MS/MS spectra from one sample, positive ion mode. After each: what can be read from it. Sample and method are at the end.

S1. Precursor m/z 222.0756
106.064 0.256 (C7H8N+); 107.048 0.173 (C7H7O+); 108.043 0.294 (C6H6NO+); 109.028 0.267 (C6H5O2+); 109.052 0.473; 110.059 0.222 (C6H8NO+); 120.044 0.246 (C7H6NO+); 120.080 0.256 (C8H10N+); 134.059 0.372 (C8H8NO+ loss of C3H4O3); 137.106 0.205; 148.075 1.000 (C9H10NO+ loss of C2H2O3); 159.090 0.193; 160.099 0.481; 176.070 0.951 (C10H10NO2+ loss of CH2O2)
Annotation: Ion C11H12NO4+, likely [M+H]+ of C11H11NO4; structure open. RT 0.9 min.
Structure candidates for C11H11NO4 [M+H]+, most likely first: 1-(4-hydroxyphenyl)-5-oxopyrrolidine-2-carboxylic acid, O=C(O)C1CCC(=O)N1c1ccc(O)cc1: 0.26; other: 0.74

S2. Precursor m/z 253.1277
108.044 0.381 (C6H6NO+); 120.080 1.000 (C8H10N+); 122.095 0.681 (C8H12N+); 127.038 0.592 (C6H7O3+); 133.075 0.372 (C8H9N2+); 145.076 0.733 (C9H9N2+); 147.091 0.783; 159.091 0.878 (C10H11N2+ loss of CH6N2O3); 163.122 0.412 (C10H15N2+ loss of CH2N2O3); 166.086 0.694 (C9H12NO2+ loss of C2H5N3O); 173.106 0.548; 177.139 0.372; 189.101 0.621; 237.123 0.422
Annotation: Best ion formula, uncertain: C11H17N4O3+. This scan alone may not settle the call. RT 0.7 min.

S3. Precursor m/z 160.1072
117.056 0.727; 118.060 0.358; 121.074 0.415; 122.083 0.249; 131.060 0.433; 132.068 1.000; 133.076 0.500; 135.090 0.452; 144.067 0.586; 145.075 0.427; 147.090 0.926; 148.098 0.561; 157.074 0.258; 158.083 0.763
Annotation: No confident match or formula. RT 0.3 min.

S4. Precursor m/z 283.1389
97.075 0.184 (C5H9N2+); 108.044 0.239 (C6H6NO+); 114.102 1.000 (C5H12N3+); 119.060 0.136 (C7H7N2+); 133.075 0.103 (C8H9N2+); 134.096 0.168 (C9H12N+); 136.111 0.131 (C9H14N+); 161.106 0.212 (C10H13N2+); 162.091 0.130 (C10H12NO+); 177.102 0.120 (C10H13N2O+); 204.113 0.352 (C11H14N3O+ loss of CH5NO3); 205.096 0.541 (C11H13N2O2+ loss of CH6N2O2); 248.102 0.134 (C12H14N3O3+ loss of H2O + NH3); 281.149 0.194
Annotation: Ion C12H19N4O4+, likely [M+H]+ of C12H18N4O4; structure open. Likely class: Carboxylic acids and derivatives. This scan alone may not settle the call. RT 0.4 min.

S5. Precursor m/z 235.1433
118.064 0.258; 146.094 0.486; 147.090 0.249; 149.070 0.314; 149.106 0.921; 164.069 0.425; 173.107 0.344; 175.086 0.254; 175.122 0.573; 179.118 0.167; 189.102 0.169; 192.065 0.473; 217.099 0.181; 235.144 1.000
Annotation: Ranked ion formulas (unconfirmed): C13H19N2O2+ 0.73. Top candidate: [M+H]+ of C13H18N2O2. Assuming C13H19N2O2+: fragment formulas: 189.102 C11H13N2O+, 179.118 C10H15N2O+, 175.122 C11H15N2+, 175.086 C10H11N2O+, 173.107 C11H13N2+, 164.069 C9H10NO2+, 149.070 C8H9N2O+, 146.094 C10H12N+, 118.064 C8H8N+. Mass differences fit C2H6O to 189.102, C2H4O2 to 175.122. RT 0.7 min.

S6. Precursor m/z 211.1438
109.075 0.304 (C6H9N2+); 110.083 0.235; 122.083 0.345; 123.090 0.620 (C7H11N2+ loss of C4H8O2); 124.075 0.315 (C7H10NO+ loss of C4H9NO); 125.106 1.000 (C7H13N2+ loss of C4H6O2); 135.090 0.455; 147.090 0.574; 149.106 0.469; 151.085 0.183 (C8H11N2O+ loss of C3H8O); 151.124 0.181 (C9H15N2+ loss of C2H4O2); 165.100 0.387 (C9H13N2O+ loss of C2H6O); 193.098 0.213; 211.144 0.775 (C11H19N2O2+ precursor)
Annotation: Ion C11H19N2O2+, likely [M+H]+ of C11H18N2O2; structure open. RT 0.8 min.

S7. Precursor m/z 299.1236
87.044 0.143 (C4H7O2+); 148.075 0.193 (C9H10NO+); 150.091 0.167 (C9H12NO+); 160.075 0.179 (C10H10NO+); 166.085 0.214 (C9H12NO2+); 176.070 0.163 (C10H10NO2+); 178.085 0.519 (C10H12NO2+); 194.080 1.000 (C10H12NO3+); 204.065 0.137 (C11H10NO3+ loss of C2H9NO3); 221.092 0.197 (C11H13N2O3+ loss of C2H6O3); 222.076 0.661 (C11H12NO4+ loss of C2H7NO2); 236.091 0.220 (C12H14NO4+ loss of CH5NO2); 246.076 0.332 (C13H12NO4+ loss of 2 H2O + NH3); 264.086 0.283 (C13H14NO5+ loss of H2O + NH3)
Annotation: Best ion formula, uncertain: C13H19N2O6+. RT 0.7 min.

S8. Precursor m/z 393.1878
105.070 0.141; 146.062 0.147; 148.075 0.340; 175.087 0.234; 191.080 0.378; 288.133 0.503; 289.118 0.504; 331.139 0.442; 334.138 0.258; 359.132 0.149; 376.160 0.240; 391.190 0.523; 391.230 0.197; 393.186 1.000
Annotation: Mass differences fit NH3 to 376.160. Low-mass fragments fit 105.070 C8H9+. RT 0.8 min.

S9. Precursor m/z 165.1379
103.054 0.171; 107.060 1.000 (C6H7N2+ loss of C4H10); 108.067 0.262; 109.076 0.973 (C6H9N2+ loss of C4H8); 119.059 0.824; 120.079 0.316; 121.075 0.412 (C7H9N2+ loss of C3H8); 122.083 0.625; 135.091 0.249; 137.107 0.754 (C8H13N2+ loss of C2H4); 145.076 0.192; 147.091 0.237; 148.073 0.180; 165.138 0.417 (C10H17N2+ precursor)
Annotation: Ion C10H17N2+, likely [M+H]+ of C10H16N2; structure open. RT 0.6 min.

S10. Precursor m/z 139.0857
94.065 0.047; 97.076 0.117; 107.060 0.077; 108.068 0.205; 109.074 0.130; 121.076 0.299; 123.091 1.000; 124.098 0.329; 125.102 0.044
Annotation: Best ion formula, uncertain: C7H11N2O+. RT 0.8 min.

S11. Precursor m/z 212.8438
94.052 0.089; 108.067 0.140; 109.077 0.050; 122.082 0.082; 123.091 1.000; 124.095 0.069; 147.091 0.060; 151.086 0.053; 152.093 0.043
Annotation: Unknown. RT 0.2 min.

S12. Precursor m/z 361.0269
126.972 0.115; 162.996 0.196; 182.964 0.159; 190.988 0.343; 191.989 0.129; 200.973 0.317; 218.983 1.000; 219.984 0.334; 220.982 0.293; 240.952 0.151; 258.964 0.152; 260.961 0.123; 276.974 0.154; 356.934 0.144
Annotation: Likely inorganic or metal-containing ion. RT 0.2 min.

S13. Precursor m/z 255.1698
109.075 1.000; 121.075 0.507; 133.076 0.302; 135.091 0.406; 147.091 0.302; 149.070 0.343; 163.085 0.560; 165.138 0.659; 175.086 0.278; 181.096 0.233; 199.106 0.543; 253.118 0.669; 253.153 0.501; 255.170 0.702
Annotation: Mass differences fit C4H8 to 199.106. Low-mass fragments fit 165.138 C10H17N2+. RT 0.4 min.

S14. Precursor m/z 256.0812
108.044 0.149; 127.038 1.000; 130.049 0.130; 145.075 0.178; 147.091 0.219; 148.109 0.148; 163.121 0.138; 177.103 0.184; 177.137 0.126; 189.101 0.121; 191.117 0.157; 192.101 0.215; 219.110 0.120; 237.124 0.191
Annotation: Ion C11H14NO6+, likely [M+H]+ of C11H13NO6; structure open. RT 0.7 min.

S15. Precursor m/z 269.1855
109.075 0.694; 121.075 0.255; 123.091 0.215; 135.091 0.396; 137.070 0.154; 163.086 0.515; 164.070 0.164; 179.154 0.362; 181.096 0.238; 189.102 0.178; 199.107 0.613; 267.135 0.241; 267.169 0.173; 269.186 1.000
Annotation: Ranked ion formulas (unconfirmed): C14H25N2O3+ 0.17. Low-mass fragments fit 123.091 C7H11N2+. RT 0.6 min.

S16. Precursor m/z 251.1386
117.034 0.110 (C8H5O+); 135.043 0.300 (C8H7O2+); 145.027 0.230; 145.076 0.107 (C9H9N2+); 147.090 0.121; 148.110 0.130 (C10H14N+); 149.107 0.261; 159.091 0.115 (C10H11N2+ loss of C3H8O3); 163.038 1.000 (C9H7O3+ loss of C4H12N2); 173.107 0.119 (C11H13N2+ loss of C2H6O3); 175.122 0.104 (C11H15N2+ loss of C2H4O3); 177.102 0.148 (C10H13N2O+ loss of C3H6O2); 187.122 0.105 (C12H15N2+ loss of CH2O2 + H2O); 249.159 0.088
Annotation: [M+H]+ of C13H18N2O3; probably Caffeoyl putrescin, NCCCCNC(=O)C=Cc1ccc(O)c(O)c1 or a near isomer. Likely class: Cinnamic acids and derivatives. RT 0.7 min.
Structure candidates for C13H18N2O3 [M+H]+, most likely first: Caffeoyl putrescin, NCCCCNC(=O)C=Cc1ccc(O)c(O)c1: 0.14; other: 0.86

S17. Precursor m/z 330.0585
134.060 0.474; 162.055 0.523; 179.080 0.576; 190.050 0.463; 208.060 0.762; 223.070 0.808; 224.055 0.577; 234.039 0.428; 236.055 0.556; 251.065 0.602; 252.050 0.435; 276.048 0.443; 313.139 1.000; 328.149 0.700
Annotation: Likely metal adduct ion. RT 0.3 min.

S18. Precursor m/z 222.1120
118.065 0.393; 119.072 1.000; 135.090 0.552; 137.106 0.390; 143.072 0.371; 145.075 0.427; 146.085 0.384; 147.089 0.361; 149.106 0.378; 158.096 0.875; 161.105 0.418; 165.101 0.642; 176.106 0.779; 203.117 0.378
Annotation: Ion C12H16NO3+, likely [M+H]+ of C12H15NO3; structure open. RT 0.7 min.

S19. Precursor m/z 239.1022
108.044 0.452 (C6H6NO+); 135.053 0.233; 135.091 0.515; 149.084 0.233; 150.090 0.470 (C9H12NO+ loss of C2H3NO3); 155.058 0.351; 161.107 0.331 (C10H13N2+ loss of CH2O4); 178.085 0.661 (C10H12NO2+ loss of CH3NO2); 178.121 0.262; 179.118 0.593; 193.135 0.320; 194.081 1.000 (C10H12NO3+ loss of CH3NO); 221.127 0.475; 237.167 0.360
Annotation: Ion C11H15N2O4+, likely [M+H]+ of C11H14N2O4; structure open. RT 0.9 min.

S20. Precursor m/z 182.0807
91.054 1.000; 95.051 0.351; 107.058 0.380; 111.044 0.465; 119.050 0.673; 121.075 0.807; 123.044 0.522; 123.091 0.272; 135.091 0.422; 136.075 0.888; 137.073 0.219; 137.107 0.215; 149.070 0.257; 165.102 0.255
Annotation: Composition C9H12NO3+; not identified further. RT 0.3 min.

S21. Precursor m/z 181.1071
91.054 0.102; 94.065 0.126 (C6H8N+ loss of C2H5N3O); 95.057 0.104; 119.058 0.161; 121.075 0.132 (C7H9N2+ loss of CH4N2O); 122.059 0.259 (C7H8NO+ loss of CH5N3); 123.044 0.077; 123.091 0.086 (C7H11N2+ loss of CH2N2O); 135.054 0.108 (C7H7N2O+ loss of CH6N2); 136.072 0.199; 137.070 0.220 (C7H9N2O+ loss of CH4N2); 139.061 0.180 (C5H7N4O+ loss of C3H6); 164.081 0.271 (C8H10N3O+ loss of NH3); 181.107 1.000 (C8H13N4O+ precursor)
Annotation: Ion C8H13N4O+, likely [M+H]+ of C8H12N4O; structure open. RT 0.3 min.

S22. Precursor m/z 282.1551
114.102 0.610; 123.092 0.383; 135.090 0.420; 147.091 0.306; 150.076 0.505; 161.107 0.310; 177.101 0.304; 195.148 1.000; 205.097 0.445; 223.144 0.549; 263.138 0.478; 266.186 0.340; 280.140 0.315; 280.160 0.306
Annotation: Ranked ion formulas (unconfirmed): C12H20N5O3+ 0.16. Low-mass fragments fit 123.092 C7H11N2+. RT 0.5 min.

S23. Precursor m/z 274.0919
84.044 0.343 (C4H6NO+); 97.028 0.674 (C5H5O2+); 109.027 0.244 (C6H5O2+); 114.054 0.353 (C5H8NO2+); 130.049 1.000 (C5H8NO3+); 142.049 0.297 (C6H8NO3+); 147.091 0.350; 154.049 0.352 (C7H8NO3+); 164.070 0.455 (C9H10NO2+); 165.101 0.231; 192.065 0.530 (C10H10NO3+ loss of CH6O4); 195.113 0.218; 238.070 0.271 (C11H12NO5+ loss of 2 H2O); 255.133 0.276
Annotation: Best ion formula, uncertain: C11H16NO7+. This scan alone may not settle the call. RT 0.3 min.

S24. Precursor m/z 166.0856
91.054 0.077 (C7H7+ loss of C2H5NO2); 93.069 0.056 (C7H9+ loss of C2H3NO2); 103.054 0.796 (C8H7+ loss of CH5NO2); 104.057 0.065; 109.076 0.057; 120.080 1.000 (C8H10N+ loss of CH2O2); 121.082 0.089; 122.084 0.041; 133.074 0.057; 137.106 0.066; 149.107 0.098; 150.114 0.052
Annotation: Ion C9H12NO2+, likely [M+H]+ of C9H11NO2; structure open. This scan alone may not settle the call. RT 0.5 min.

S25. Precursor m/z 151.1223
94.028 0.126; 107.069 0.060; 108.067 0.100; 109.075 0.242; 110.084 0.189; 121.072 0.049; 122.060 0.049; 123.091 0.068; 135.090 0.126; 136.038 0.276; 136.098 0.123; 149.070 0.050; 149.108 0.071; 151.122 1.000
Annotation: Best ion formula, uncertain: C9H15N2+. This scan alone may not settle the call. RT 0.8 min.

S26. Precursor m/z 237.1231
118.064 0.116 (C8H8N+); 123.091 0.136 (C7H11N2+); 133.075 0.118 (C8H9N2+); 135.091 0.267; 145.075 0.571 (C9H9N2+ loss of C3H8O3); 146.083 1.000; 147.090 0.386; 148.075 0.188 (C9H10NO+ loss of C3H7NO2); 159.091 0.820 (C10H11N2+ loss of C2H6O3); 173.107 0.244 (C11H13N2+ loss of CH2O2 + H2O); 192.065 0.224 (C10H10NO3+ loss of C2H7N); 201.101 0.186 (C12H13N2O+ loss of 2 H2O); 219.112 0.246 (C12H15N2O2+ loss of H2O); 237.123 0.731 (C12H17N2O3+ precursor)
Annotation: Ion C12H17N2O3+, likely [M+H]+ of C12H16N2O3; structure open. RT 0.5 min.

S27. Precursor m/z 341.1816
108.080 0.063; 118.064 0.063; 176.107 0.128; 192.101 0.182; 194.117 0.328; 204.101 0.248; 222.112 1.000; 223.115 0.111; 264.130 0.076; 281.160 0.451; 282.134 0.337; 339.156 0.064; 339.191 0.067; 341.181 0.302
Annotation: Ranked ion formulas (unconfirmed): C15H25N4O5+ 0.49. Mass differences fit C2H4O2 to 281.160. RT 0.6 min.

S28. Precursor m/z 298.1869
133.075 0.106 (C8H9N2+); 148.098 0.104; 149.107 1.000; 161.106 0.166 (C10H13N2+); 175.122 0.181 (C11H15N2+); 177.102 0.100 (C10H13N2O+); 191.119 0.147; 203.118 0.442 (C12H15N2O+ loss of CH9N3O2); 208.155 0.204 (C10H18N5+ loss of C3H6O3); 221.128 0.352 (C12H17N2O2+ loss of CH7N3O); 239.138 0.880 (C12H19N2O3+ loss of CH5N3); 240.141 0.099; 246.123 0.157; 298.187 0.264 (C13H24N5O3+ precursor)
Annotation: Best ion formula, uncertain: C13H24N5O3+. RT 0.5 min.

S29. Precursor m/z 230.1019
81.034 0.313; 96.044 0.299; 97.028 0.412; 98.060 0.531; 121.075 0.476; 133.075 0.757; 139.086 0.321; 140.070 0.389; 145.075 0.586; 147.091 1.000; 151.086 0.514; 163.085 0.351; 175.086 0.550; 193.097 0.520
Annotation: Best ion formula, uncertain: C10H16NO5+. The call may need more than this one scan. RT 0.4 min.

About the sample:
Organism or sample type: Solanum tuberosum
Acquired on: maXis
Study design: Metabolite profiling of potato samples, probably covering several varieties or preparations with three replicates each. The runs include blanks and standard mixes.
Preparation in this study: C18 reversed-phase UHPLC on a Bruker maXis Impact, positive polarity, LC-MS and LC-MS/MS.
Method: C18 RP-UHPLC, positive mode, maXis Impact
Study: Food potato 2018
